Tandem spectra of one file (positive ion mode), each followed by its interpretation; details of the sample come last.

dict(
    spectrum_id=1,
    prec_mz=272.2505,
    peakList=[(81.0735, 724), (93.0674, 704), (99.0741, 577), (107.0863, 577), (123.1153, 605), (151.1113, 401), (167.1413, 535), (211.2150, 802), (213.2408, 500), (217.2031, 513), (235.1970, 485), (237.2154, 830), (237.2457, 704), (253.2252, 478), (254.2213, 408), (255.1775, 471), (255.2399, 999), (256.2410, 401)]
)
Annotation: Losses from the precursor: H2O + NH3 to 237.2154. It comes off at 6.1 min.

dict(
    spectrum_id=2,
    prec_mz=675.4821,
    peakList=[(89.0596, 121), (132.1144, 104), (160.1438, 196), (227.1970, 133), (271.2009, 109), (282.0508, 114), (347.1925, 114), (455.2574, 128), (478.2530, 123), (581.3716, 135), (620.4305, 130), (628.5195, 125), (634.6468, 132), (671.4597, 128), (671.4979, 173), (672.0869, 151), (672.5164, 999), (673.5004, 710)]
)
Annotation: Low-mass fragments fit 160.1438 C7H18N3O+, 132.1144 C5H14N3O+, 89.0596 C4H9O2+. It comes off at 8.0 min.

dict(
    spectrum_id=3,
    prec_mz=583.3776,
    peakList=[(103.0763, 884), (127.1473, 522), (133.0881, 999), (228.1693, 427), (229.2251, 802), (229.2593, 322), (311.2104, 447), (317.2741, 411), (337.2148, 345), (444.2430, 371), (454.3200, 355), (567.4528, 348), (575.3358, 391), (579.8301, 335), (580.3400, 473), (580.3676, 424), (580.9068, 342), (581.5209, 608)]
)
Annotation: Low-mass fragments fit 127.1473 C9H19+. It comes off at 7.5 min.

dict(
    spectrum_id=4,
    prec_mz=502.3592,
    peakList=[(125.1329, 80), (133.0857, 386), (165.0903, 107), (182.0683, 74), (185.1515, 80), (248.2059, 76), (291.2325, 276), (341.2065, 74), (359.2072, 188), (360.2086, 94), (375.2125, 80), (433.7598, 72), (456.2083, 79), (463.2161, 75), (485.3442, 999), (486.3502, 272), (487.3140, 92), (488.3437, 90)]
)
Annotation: Low-mass fragments fit 125.1329 C9H17+. It comes off at 6.5 min.

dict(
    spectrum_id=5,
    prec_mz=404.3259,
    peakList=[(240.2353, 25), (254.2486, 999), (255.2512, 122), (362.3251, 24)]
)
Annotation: Tentative formulas, best first: C24H42N3O2+ (46% of fragment height). It comes off at 6.1 min.

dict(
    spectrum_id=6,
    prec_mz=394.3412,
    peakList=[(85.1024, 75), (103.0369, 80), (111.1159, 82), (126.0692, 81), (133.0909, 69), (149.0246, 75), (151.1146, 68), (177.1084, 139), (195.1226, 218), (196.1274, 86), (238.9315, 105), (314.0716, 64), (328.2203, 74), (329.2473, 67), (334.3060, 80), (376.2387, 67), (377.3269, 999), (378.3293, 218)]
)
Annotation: Low-mass fragments fit 111.1159 C8H15+, 103.0369 C4H7O3+, 85.1024 C6H13+. It comes off at 7.1 min.

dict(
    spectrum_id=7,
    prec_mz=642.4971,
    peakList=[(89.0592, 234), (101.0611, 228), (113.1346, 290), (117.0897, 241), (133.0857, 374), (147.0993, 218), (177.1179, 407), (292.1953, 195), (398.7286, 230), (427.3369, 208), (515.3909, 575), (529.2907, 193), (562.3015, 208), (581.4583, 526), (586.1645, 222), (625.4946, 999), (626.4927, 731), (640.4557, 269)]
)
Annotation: Low-mass fragments fit 89.0592 C4H9O2+. Often a marker: 89.0592 (polyethylene glycol unit); isomers are possible. It comes off at 7.6 min.

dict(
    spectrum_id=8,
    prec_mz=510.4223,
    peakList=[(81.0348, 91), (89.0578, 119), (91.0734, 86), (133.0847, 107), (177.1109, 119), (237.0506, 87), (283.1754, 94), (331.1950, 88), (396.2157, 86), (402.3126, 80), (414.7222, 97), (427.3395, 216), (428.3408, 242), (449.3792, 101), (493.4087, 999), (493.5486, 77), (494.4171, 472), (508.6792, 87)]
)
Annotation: Low-mass fragments fit 91.0734 C4H11O2+, 89.0578 C4H9O2+. It comes off at 7.7 min.

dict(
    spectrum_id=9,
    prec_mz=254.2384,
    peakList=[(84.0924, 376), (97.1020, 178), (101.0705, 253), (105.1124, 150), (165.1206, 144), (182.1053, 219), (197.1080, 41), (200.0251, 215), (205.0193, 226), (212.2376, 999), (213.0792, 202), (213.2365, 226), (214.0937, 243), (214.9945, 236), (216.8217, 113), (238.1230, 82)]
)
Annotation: Unknown. It comes off at 10.0 min.

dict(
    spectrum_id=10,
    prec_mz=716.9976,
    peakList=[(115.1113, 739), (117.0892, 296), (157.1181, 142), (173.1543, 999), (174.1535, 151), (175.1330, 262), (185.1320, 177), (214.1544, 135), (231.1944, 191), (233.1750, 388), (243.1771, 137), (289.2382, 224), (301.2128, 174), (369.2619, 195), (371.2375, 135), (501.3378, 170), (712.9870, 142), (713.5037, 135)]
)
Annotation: No confident match or formula. It comes off at 9.7 min.

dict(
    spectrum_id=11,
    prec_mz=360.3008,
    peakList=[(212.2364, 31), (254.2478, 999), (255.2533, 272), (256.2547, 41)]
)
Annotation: Tentative formulas, best first: C22H38N3O+ (64% of fragment height). Top candidate: [M+H]+ of C22H37N3O. It comes off at 6.1 min.

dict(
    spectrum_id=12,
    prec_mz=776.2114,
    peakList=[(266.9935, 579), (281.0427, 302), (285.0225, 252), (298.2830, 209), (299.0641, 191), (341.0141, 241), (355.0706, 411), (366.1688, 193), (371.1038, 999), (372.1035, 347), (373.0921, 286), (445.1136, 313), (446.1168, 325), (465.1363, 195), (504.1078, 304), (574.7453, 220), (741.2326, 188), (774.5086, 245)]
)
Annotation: Likely siloxane background ion. This scan alone may not settle the call. Confidence 0.64. It comes off at 9.1 min.

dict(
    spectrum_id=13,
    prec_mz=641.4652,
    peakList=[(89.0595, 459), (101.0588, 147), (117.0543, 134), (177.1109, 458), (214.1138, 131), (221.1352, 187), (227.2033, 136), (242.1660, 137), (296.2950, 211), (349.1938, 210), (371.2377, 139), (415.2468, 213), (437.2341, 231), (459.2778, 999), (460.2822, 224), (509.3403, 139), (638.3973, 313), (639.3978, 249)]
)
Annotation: Low-mass fragments fit 89.0595 C4H9O2+. Often a marker: 89.0595 (polyethylene glycol unit); isomers are possible. It comes off at 6.9 min.

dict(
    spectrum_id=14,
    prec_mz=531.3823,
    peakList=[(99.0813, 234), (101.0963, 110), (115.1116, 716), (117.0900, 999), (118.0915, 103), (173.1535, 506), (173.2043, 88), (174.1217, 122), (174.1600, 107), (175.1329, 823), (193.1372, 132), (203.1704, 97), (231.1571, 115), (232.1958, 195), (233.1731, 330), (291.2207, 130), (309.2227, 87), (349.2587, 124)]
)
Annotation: Low-mass fragments fit 174.1600 C8H20N3O+. It comes off at 8.5 min.

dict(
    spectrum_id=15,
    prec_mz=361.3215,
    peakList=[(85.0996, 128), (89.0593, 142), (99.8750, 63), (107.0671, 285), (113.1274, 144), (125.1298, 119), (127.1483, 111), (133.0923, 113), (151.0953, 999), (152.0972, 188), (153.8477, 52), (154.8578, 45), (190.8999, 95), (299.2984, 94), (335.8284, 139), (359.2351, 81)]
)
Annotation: Low-mass fragments fit 127.1483 C9H19+, 89.0593 C4H9O2+, 85.0996 C6H13+. It comes off at 7.7 min.

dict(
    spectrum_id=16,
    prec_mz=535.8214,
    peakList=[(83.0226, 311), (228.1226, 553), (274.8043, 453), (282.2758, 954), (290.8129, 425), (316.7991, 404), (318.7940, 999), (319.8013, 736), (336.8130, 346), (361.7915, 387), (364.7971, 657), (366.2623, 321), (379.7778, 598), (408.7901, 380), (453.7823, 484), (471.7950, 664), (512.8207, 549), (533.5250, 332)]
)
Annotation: Low-mass fragments fit 83.0226 C3H3N2O+. It comes off at 9.6 min.

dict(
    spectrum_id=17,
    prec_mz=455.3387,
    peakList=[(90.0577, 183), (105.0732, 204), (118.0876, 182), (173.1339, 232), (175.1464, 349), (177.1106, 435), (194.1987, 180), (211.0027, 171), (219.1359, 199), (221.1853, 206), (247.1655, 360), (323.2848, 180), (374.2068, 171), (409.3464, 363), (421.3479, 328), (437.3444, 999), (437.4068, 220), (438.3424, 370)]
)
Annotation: Losses from the precursor: H2S to 421.3479. Low-mass fragments fit 118.0876 C5H12NO2+. It comes off at 5.9 min.

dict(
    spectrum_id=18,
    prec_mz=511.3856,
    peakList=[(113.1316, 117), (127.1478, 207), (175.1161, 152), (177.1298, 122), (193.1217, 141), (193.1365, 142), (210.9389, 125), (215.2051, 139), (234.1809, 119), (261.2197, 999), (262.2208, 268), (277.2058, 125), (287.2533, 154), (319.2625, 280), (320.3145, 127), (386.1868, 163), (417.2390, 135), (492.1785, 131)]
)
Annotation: Low-mass fragments fit 127.1478 C9H19+, 113.1316 C8H17+. It comes off at 8.0 min.

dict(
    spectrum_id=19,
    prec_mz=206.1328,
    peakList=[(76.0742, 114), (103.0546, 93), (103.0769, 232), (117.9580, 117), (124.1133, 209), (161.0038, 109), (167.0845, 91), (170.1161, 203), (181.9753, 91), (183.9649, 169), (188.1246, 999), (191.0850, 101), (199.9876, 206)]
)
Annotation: Low-mass fragments fit 76.0742 C3H10NO+. It comes off at 9.8 min.

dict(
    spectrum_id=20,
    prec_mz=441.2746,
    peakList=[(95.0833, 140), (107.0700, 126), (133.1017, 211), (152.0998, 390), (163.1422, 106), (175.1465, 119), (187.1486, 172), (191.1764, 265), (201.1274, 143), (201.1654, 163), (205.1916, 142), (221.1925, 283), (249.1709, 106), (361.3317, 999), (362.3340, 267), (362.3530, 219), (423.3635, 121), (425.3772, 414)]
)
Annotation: Low-mass fragments fit 163.1422 C7H19N2O2+. It comes off at 7.5 min.

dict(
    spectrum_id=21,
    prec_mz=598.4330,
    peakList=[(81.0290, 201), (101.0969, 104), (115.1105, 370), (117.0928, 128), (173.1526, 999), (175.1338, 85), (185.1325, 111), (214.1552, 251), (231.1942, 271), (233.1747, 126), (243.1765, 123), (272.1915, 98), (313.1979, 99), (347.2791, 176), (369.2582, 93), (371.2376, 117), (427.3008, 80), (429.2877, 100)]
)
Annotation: Low-mass fragments fit 117.0928 C6H13O2+. It comes off at 8.9 min.

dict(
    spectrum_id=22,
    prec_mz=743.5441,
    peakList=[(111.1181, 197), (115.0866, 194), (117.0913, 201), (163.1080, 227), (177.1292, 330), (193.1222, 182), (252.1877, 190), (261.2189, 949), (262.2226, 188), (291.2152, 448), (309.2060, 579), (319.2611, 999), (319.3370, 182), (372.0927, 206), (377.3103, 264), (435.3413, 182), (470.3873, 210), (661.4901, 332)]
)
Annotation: Low-mass fragments fit 115.0866 C5H11N2O+, 111.1181 C8H15+. It comes off at 8.7 min.

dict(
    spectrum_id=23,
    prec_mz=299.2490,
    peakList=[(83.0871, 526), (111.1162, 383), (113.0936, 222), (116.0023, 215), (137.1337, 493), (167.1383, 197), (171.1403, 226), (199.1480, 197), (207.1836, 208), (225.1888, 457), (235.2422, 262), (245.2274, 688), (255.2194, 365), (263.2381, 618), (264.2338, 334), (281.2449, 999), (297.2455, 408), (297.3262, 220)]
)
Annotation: Low-mass fragments fit 137.1337 C10H17+, 111.1162 C8H15+, 83.0871 C6H11+. It comes off at 6.7 min.

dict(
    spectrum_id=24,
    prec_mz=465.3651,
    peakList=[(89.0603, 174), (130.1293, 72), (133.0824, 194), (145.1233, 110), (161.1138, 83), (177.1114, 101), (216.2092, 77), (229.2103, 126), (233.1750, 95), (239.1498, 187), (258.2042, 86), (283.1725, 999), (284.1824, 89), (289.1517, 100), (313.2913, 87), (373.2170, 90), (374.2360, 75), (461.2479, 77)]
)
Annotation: Low-mass fragments fit 89.0603 C4H9O2+. Often a marker: 89.0603 (polyethylene glycol unit); isomers are possible. It comes off at 7.0 min.

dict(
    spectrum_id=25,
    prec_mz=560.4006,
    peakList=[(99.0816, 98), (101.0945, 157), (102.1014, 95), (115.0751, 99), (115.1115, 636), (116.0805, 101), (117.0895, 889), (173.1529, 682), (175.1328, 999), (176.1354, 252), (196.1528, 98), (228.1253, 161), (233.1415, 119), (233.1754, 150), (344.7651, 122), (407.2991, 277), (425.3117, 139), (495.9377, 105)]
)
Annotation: Low-mass fragments fit 102.1014 C4H12N3+. It comes off at 8.7 min.

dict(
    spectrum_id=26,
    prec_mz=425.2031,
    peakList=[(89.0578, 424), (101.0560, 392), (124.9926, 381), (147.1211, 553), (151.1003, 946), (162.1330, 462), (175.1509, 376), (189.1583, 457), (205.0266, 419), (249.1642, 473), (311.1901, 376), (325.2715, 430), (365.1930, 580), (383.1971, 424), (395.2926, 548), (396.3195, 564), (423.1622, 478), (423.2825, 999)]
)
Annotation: Low-mass fragments fit 89.0578 C4H9O2+. Often a marker: 89.0578 (polyethylene glycol unit); isomers are possible. It comes off at 6.9 min.

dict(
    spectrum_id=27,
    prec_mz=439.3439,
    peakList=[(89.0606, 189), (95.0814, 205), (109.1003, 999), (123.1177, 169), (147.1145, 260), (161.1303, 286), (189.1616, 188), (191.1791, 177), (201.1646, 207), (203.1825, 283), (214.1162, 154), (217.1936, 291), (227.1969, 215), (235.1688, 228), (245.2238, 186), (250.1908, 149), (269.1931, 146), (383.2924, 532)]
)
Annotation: Low-mass fragments fit 123.1177 C9H15+, 89.0606 C4H9O2+. Often a marker: 89.0606 (polyethylene glycol unit); isomers are possible. It comes off at 6.3 min.

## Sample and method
Species: Homo sapiens
MS platform: maXis
Preparation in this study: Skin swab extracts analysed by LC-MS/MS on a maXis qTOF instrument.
Sample metadata: material: skin swab extract
Title: skin swabs
Tags: skin swabs, lesions
